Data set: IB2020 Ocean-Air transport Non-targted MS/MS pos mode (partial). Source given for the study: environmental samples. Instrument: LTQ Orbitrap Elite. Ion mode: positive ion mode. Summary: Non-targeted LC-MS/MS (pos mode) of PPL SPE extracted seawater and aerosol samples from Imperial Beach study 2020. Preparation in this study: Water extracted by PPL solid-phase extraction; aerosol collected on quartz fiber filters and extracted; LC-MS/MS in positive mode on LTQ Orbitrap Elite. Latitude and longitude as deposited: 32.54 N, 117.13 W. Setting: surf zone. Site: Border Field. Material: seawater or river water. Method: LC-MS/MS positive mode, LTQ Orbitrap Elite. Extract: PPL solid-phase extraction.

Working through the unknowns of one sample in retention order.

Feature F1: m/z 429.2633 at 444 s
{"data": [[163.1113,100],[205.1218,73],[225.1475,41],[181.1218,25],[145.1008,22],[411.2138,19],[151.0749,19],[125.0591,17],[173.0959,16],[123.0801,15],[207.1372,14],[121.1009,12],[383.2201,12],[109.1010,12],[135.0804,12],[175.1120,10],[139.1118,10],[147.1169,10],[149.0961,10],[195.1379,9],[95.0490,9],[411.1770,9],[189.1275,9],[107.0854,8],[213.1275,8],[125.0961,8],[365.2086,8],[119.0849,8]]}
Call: Assigned ions: 225.1475 C13H21O3+, 205.1218 C13H17O2+, 181.1218 C11H17O2+, 163.1113 C11H15O+. Tentative composition C26H37O5+.

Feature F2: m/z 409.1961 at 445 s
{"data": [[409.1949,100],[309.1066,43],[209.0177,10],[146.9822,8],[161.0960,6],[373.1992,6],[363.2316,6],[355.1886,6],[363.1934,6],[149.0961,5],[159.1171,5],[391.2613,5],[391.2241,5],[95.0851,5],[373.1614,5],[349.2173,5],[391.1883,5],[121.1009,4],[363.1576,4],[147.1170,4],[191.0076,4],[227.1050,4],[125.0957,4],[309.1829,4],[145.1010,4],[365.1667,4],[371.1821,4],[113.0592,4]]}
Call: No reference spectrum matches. No formula scored well. Low-mass fragments fit 145.1010 C11H13+, 125.0957 C8H13O+, 121.1009 C9H13+, 113.0592 C6H9O2+, 95.0851 C7H11+.

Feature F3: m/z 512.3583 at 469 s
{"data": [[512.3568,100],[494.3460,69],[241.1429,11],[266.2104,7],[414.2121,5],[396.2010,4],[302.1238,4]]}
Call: Fragments: 494.3460 C28H48NO6+, 266.2104 C16H28NO2+, 241.1429 C13H21O4+. C28H50NO7+; most likely C28H49NO7 as [M+H]+. No structure assigned.

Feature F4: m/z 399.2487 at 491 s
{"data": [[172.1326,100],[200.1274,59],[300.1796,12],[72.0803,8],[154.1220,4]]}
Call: Main product ions: 300.1796 C15H26NO5+, 200.1274 C10H18NO3+, 172.1326 C9H18NO2+, 72.0803 C4H10N+. Tentative composition C20H35N2O6+.

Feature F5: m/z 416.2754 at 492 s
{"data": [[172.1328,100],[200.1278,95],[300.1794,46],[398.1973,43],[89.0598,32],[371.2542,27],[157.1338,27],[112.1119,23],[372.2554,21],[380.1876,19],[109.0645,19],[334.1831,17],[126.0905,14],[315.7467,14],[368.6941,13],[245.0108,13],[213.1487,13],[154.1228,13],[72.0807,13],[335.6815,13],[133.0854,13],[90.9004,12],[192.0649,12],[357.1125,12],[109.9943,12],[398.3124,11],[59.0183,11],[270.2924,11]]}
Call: Assigned ions: 300.1794 C15H26NO5+, 200.1278 C10H18NO3+, 172.1328 C9H18NO2+, 89.0598 C4H9O2+. Tentative composition C20H38N3O6+.

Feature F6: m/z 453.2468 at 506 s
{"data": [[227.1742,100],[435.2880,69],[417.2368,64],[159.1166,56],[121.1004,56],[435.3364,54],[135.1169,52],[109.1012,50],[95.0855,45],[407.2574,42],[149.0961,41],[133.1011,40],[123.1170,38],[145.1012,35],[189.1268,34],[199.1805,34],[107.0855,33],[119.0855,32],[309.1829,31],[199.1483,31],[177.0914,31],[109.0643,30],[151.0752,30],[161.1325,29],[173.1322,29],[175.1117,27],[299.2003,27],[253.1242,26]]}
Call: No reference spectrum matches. No formula scored well. Low-mass fragments fit 159.1166 C12H15+, 133.1011 C10H13+, 121.1004 C9H13+, 109.1012 C8H13+, 95.0855 C7H11+.

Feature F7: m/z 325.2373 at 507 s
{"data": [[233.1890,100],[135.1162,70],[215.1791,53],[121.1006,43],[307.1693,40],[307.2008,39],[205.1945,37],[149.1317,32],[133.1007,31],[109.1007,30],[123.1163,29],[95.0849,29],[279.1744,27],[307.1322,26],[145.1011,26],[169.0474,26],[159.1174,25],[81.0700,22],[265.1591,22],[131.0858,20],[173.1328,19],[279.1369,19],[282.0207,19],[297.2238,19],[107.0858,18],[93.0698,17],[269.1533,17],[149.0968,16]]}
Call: Peaks explained: 233.1890 C16H25O+, 135.1162 C10H15+. Tentatively the lipid MG 16:3 (C19H32O4, [M+H]+).

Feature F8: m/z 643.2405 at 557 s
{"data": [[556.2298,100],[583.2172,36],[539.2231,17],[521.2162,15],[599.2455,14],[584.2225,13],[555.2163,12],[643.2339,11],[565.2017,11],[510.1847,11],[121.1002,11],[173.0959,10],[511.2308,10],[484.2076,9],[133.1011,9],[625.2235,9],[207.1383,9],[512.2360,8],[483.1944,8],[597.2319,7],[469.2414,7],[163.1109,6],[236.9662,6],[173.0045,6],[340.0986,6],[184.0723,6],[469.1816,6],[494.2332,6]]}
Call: Main product ions: 583.2172 C32H31N4O7+, 556.2298 C33H34NO7+, 510.1847 C26H28N3O8+, 173.0959 C12H13O+, 133.1011 C10H13+, 121.1002 C9H13+. Tentative composition C34H35N4O9+.

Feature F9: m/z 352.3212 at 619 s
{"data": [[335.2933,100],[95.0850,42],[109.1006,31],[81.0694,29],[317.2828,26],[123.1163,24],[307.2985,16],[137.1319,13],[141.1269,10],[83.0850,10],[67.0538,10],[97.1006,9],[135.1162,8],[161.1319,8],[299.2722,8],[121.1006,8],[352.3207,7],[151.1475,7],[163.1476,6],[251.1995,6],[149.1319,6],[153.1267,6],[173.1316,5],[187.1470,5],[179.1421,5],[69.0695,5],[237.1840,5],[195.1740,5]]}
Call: Assigned ions: 335.2933 C22H39O2+, 109.1006 C8H13+, 95.0850 C7H11+, 81.0694 C6H9+. Tentatively the lipid FA 22:3 (C22H38O2, [M+NH4]+).

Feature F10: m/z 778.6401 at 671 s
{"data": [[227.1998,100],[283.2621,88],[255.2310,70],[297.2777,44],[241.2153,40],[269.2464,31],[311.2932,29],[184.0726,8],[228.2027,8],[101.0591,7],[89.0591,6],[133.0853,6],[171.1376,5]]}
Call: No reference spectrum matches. No formula scored well. Low-mass fragments fit 133.0853 C6H13O3+, 101.0591 C5H9O2+, 89.0591 C4H9O2+.
